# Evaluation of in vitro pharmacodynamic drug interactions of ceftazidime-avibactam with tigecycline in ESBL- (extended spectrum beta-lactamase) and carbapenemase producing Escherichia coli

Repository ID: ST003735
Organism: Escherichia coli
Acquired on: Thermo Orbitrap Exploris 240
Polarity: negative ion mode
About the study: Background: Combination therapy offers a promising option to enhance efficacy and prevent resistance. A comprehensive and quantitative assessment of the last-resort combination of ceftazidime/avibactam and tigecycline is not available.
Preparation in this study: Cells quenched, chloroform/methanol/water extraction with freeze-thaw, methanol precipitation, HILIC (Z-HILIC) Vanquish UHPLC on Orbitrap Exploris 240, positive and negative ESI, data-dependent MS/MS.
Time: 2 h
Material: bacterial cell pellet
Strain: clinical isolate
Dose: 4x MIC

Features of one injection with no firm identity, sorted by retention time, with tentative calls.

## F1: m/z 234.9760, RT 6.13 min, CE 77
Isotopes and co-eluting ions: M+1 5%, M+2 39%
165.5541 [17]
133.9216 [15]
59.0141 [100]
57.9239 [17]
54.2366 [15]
Reads as inorganic or metal-containing ion. A better scan would help confirm this.

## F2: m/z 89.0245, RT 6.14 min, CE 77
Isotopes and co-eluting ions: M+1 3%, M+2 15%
89.0245 [100] (precursor)
55.6501 [11]
43.0191 [42] (C2H3O- loss of CH2O2)
42.9601 [10]
The ion is C3H5O3-. A better scan would help confirm this.

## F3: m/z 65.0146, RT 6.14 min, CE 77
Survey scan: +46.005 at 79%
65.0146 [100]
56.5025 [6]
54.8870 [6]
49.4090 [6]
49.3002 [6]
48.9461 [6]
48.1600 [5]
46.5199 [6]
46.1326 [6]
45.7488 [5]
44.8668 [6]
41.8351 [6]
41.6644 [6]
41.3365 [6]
C3HN2-; most likely C3H2N2 as [M-H]-. No structure assigned.

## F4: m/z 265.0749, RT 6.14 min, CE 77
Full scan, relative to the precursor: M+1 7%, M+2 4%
236.3924 [19]
102.5439 [18]
63.4083 [17]
59.0139 [100] (C2H3O2-)
56.1407 [17]
Best ion formula, uncertain: C10H17O6S-. A better scan would help confirm this.

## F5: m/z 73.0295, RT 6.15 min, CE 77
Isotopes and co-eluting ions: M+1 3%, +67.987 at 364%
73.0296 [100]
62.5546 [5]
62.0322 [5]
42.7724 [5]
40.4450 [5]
Best ion formula, uncertain: C3H5O2-. A better scan would help confirm this.

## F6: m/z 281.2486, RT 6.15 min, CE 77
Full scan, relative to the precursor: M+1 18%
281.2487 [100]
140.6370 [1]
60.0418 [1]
The ion is C18H33O2-. A better scan would help confirm this.

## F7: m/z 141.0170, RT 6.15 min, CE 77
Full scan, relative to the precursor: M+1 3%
59.0139 [100] (C2H3O2- loss of C2H3NaO2)
Best ion formula, uncertain: C4H6NaO4-. Another ion of the same compound would help confirm this.

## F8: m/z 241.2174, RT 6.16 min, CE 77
241.2175 [58] (precursor)
125.6997 [8]
60.2714 [11]
59.0846 [8]
59.0139 [100] (C2H3O2-)
56.4715 [8]
52.2251 [9]
C15H29O2-; most likely C15H30O2 as [M-H]-. No structure assigned. A better scan would help confirm this. The spectrum may be mixed.
Ranked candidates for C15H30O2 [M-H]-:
  Tridecyl acetate, CCCCCCCCCCCCCOC(C)=O: 0.14
  11-methyldodecyl acetate, CC(=O)OCCCCCCCCCCC(C)C: 0.06
  2-tridecanyl acetate, CCCCCCCCCCCC(C)OC(C)=O: 0.03
  something else: 0.77

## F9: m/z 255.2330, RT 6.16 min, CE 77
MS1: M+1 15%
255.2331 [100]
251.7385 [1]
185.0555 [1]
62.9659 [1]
The ion is C16H31O2-. Possibly formed in the source.

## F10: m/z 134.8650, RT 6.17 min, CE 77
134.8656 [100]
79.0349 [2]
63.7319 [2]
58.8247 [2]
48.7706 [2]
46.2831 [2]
Reads as inorganic or metal-containing ion. A better scan would help confirm this.

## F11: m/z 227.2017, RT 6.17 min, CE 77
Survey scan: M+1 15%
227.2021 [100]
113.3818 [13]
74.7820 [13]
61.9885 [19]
The ion is C14H27O2-. A better scan would help confirm this.

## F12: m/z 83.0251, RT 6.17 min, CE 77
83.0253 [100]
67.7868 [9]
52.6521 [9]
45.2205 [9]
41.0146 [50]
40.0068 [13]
C3H3N2O-; most likely C3H4N2O as [M-H]-. No structure assigned.
Ranked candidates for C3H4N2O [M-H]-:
  N-cyanoacetamide, CC(=O)NC#N: 0.45
  something else: 0.55

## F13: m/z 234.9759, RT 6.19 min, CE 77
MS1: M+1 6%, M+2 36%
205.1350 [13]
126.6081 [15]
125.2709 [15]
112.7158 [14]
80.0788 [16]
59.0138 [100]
Reads as inorganic or metal-containing ion. A better scan would help confirm this.

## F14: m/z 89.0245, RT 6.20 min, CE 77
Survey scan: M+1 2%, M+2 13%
89.0246 [100] (precursor)
71.4512 [9]
60.1782 [11]
43.0191 [45] (C2H3O- loss of CH2O2)
The ion is C3H5O3-. A better scan would help confirm this.

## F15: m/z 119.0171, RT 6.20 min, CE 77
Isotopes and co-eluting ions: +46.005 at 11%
119.0172 [100] (precursor)
101.0066 [12] (C4H5OS- loss of H2O)
94.9272 [9]
76.9701 [61] (CHO2S- loss of C3H6)
60.9754 [14] (CHOS- loss of C3H6O)
40.9475 [7]
Best ion formula, uncertain: C4H7O2S-. Class: Sulfonyls.

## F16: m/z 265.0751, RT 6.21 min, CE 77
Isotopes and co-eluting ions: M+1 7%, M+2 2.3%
163.0991 [15]
59.7718 [13]
59.0139 [100] (C2H3O2-)
Best ion formula, uncertain: C10H17O6S-. A better scan would help confirm this.

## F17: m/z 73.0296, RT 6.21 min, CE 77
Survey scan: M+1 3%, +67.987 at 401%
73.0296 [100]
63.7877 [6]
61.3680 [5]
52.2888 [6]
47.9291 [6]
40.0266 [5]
The ion is C3H5O2-. A better scan would help confirm this.

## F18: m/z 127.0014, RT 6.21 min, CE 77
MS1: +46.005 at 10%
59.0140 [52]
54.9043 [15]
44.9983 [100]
Probably not a sample metabolite as such: salt cluster ion, C3H4O4Na-.

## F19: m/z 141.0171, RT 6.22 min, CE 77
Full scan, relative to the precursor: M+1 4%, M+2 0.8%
59.0139 [100] (C2H3O2- loss of C2H3NaO2)
Best ion formula, uncertain: C4H6NaO4-. Another ion of the same compound would help confirm this.

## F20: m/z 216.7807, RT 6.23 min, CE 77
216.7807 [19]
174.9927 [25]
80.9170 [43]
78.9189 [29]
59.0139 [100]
Reads as inorganic or metal-containing ion. The spectrum may be mixed.

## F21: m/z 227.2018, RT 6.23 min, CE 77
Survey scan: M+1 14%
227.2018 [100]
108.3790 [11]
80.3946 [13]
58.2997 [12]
The ion is C14H27O2-. A better scan would help confirm this.

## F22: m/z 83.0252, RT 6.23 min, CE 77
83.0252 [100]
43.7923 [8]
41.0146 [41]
C3H3N2O-; most likely C3H4N2O as [M-H]-. No structure assigned. A better scan would help confirm this.
Ranked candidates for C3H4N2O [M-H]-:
  N-cyanoacetamide, CC(=O)NC#N: 0.43
  something else: 0.57

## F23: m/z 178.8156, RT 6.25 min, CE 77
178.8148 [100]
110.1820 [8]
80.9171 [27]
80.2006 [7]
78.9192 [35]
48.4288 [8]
Reads as inorganic or metal-containing ion. A better scan would help confirm this.

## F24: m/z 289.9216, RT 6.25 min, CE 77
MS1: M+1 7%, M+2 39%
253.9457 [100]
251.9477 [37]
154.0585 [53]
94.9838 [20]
Reads as inorganic or metal-containing ion.

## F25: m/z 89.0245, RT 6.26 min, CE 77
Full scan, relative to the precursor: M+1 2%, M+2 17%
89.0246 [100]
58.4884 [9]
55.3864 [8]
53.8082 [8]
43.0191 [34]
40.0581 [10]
The ion is C3H5O3-. A better scan would help confirm this.

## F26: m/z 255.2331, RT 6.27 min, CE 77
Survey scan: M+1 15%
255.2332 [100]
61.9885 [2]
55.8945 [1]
The ion is C16H31O2-. A better scan would help confirm this.

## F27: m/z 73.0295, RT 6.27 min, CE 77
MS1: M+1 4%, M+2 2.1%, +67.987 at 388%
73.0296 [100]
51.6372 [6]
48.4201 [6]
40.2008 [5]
The ion is C3H5O2-. A better scan would help confirm this.

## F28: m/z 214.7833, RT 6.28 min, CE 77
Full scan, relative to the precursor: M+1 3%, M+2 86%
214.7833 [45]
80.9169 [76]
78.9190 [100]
Reads as inorganic or metal-containing ion. A better scan would help confirm this.

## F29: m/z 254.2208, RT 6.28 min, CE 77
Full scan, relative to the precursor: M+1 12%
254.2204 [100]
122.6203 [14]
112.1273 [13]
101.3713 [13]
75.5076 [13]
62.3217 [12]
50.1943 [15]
The ion is C16H29O2-. The selected precursor is its M+1 isotope peak.
